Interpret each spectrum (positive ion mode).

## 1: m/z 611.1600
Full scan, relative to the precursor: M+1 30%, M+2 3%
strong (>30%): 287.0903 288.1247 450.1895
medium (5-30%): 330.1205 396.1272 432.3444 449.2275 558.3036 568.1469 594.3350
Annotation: Best ion formula, uncertain: C27H31O16+. It comes off at 2521 s. Energy setting: 35.

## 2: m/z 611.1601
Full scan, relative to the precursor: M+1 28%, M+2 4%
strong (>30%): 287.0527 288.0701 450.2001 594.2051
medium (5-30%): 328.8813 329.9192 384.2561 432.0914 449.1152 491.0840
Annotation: The ion is C27H31O16+. It comes off at 2522 s. Energy setting: 35.

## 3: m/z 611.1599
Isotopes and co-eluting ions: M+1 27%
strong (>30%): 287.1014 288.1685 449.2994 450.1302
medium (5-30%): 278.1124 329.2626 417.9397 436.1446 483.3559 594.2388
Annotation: The ion is C27H31O16+. A better scan would help confirm this. Much of the strong signal is not assigned to this ion. It comes off at 2524 s. Energy setting: 35.

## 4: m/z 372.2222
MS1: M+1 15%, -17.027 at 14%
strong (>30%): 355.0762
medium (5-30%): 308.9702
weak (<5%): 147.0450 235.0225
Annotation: Likely siloxane background ion. It comes off at 2531 s. Energy setting: 35.

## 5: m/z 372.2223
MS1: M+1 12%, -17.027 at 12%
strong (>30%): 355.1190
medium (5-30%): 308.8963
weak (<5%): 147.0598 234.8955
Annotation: Likely siloxane background ion. A better scan would help confirm this. It comes off at 2532 s. Energy setting: 35.

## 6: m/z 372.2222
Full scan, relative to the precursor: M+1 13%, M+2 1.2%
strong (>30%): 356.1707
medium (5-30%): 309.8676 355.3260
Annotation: Likely siloxane background ion. A better scan would help confirm this. It comes off at 2536 s. Energy setting: 35.

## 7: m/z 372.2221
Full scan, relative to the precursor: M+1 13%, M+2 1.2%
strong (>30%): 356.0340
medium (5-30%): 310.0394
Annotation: Likely siloxane background ion. A better scan would help confirm this. It comes off at 2538 s. Energy setting: 35.

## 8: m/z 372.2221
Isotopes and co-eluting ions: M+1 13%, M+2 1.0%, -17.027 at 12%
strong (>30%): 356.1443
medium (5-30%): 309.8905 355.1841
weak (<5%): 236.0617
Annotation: Likely siloxane background ion. A better scan would help confirm this. It comes off at 2540 s. Energy setting: 35.

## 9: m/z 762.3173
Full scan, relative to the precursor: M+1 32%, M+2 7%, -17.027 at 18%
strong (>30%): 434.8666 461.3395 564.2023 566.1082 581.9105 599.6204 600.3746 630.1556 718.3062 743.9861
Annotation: Best ion formula, uncertain: C34H52NO18+. Much of the strong signal is not assigned to this ion. It comes off at 2552 s. Energy setting: 35.

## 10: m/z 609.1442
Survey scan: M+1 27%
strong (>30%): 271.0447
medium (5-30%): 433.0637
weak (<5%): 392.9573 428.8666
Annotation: Candidate ion formulas, none certain: C21H30N4O15P+ (92% of fragment height). It comes off at 2557 s. Energy setting: 35.

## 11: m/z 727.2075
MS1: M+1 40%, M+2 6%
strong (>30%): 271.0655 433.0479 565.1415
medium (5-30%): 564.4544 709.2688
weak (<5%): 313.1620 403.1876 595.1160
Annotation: Best ion formula, uncertain: C32H39O19+. It comes off at 2579 s. Energy setting: 35.
Assigned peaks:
- m/z 271.0655 C8H15O10+
- m/z 433.0479 C12H17O17+
- m/z 565.1415 C22H29O17+

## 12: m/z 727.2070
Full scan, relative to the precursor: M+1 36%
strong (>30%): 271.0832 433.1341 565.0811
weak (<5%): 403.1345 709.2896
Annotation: Candidate ion formulas, none certain: C24H43N2O21S+ (92% of fragment height). It comes off at 2582 s. Energy setting: 35.

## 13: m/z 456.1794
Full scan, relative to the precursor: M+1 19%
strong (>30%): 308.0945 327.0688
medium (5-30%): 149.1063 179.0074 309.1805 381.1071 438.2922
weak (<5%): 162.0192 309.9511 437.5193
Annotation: No confident match or formula. It comes off at 2588 s. Energy setting: 35.

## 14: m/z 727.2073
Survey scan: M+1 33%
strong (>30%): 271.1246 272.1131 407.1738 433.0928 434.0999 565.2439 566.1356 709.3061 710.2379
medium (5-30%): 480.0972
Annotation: Candidate ion formulas, none certain: C24H43N2O21S+ (66% of fragment height). It comes off at 2592 s. Energy setting: 35.

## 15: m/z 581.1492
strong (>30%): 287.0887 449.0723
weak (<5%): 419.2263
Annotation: The ion is C26H29O15+. A better scan would help confirm this. The spectrum may be mixed. It comes off at 2593 s. Energy setting: 35.

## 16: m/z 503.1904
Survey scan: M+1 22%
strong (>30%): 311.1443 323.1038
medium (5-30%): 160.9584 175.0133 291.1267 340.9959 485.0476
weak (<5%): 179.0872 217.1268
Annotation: Candidate ion formulas, none certain: C25H29F2N4O3S+ (72% of fragment height). It comes off at 2594 s. Energy setting: 35.

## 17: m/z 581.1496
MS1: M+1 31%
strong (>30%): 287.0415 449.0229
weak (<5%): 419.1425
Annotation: The ion is C26H29O15+. A better scan would help confirm this. It comes off at 2595 s. Energy setting: 35.

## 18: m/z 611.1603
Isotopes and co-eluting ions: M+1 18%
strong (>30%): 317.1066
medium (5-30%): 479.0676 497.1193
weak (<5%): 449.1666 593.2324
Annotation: Best ion formula, uncertain: C27H31O16+. It comes off at 2595 s. Energy setting: 35.
Assigned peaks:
- m/z 317.1066 C10H21O11+
- m/z 479.0676 C17H19O16+

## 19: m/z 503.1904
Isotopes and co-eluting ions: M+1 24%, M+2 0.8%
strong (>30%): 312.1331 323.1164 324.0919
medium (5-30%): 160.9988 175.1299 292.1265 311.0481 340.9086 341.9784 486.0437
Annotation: Best ion formula, uncertain: C25H26F3N4O4+. It comes off at 2599 s. Energy setting: 35.
Assigned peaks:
- m/z 160.9988 C4H2FN2O4+
- m/z 175.1299 C10H17F2+
- m/z 323.1164 C14H16FN4O4+

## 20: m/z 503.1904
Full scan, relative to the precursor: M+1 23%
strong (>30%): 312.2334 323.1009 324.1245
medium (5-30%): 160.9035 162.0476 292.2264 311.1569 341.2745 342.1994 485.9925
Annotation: Not annotated. It comes off at 2601 s. Energy setting: 35.

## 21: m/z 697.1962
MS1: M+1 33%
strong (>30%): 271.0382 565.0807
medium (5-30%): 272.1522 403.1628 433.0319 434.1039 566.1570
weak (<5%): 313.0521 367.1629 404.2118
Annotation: Candidate ion formulas, none certain: C25H38N4O17P+ (97% of fragment height). It comes off at 2633 s. Energy setting: 35.

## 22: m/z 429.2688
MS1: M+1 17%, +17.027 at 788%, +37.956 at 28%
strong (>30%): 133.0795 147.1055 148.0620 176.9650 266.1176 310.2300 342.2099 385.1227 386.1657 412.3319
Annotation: Best ion formula, uncertain: C19H41O10+. Much of the strong signal is not assigned to this ion. It comes off at 2635 s. Energy setting: 35.

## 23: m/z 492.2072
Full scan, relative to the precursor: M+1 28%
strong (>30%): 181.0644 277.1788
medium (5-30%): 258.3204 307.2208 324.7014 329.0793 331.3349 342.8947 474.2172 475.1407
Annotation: Best ion formula, uncertain: C21H34NO12+. It comes off at 2639 s. Energy setting: 35.
Assigned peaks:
- m/z 181.0644 C13H9O+
- m/z 277.1788 C17H25O3+

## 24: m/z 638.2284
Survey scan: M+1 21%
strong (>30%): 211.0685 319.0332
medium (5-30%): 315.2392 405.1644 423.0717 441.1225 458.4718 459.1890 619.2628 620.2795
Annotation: Best ion formula, uncertain: C26H40NO17+. A better scan would help confirm this. It comes off at 2647 s. Energy setting: 35.
Assigned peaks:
- m/z 319.0332 C14H9NO8+•
- m/z 405.1644 C17H27NO10+•
- m/z 441.1225 C16H25O14+
- m/z 459.1890 C24H29NO8+•

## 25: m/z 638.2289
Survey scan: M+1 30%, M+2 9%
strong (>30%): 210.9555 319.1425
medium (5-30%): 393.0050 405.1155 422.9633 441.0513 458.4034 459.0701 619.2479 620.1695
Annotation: Best ion formula, uncertain: C26H40NO17+. A better scan would help confirm this. Much of the strong signal is not assigned to this ion. It comes off at 2651 s. Energy setting: 35.

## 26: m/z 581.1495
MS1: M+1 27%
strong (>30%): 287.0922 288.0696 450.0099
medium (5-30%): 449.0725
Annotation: Best ion formula, uncertain: C26H29O15+. It comes off at 2666 s. Energy setting: 35.
Assigned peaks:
- m/z 287.0922 C16H15O5+
- m/z 449.0725 C20H17O12+

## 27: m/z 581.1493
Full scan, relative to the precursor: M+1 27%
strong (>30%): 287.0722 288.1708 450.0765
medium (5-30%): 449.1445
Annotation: Best ion formula, uncertain: C26H29O15+. A better scan would help confirm this. It comes off at 2668 s. Energy setting: 35.

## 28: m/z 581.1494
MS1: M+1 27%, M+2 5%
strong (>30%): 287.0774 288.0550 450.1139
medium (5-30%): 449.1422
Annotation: Best ion formula, uncertain: C26H29O15+. It comes off at 2670 s. Energy setting: 35.
Assigned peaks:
- m/z 287.0774 C12H15O8+
- m/z 450.1139 C21H22O11+•

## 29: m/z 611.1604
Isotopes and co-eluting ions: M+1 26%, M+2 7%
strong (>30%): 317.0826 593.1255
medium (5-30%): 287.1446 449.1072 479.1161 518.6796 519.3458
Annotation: Best ion formula, uncertain: C27H31O16+. A better scan would help confirm this. It comes off at 2671 s. Energy setting: 35.

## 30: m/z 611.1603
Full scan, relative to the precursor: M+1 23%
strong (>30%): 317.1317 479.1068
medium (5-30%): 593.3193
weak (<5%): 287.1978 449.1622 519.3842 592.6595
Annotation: Best ion formula, uncertain: C27H31O16+. A better scan would help confirm this. It comes off at 2673 s. Energy setting: 35.
Assigned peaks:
- m/z 317.1317 C25H17+

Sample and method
Listed for the study as a whole: Petroselinum crispum, blank sample
MS platform: LTQ-FT (Thermo Fisher Scientific)
Run details: cultivar: Paramount; treatment: greenhouse grown; organism: Petroselinum crispum
Project: LC-MS analysis of parsley
Accession: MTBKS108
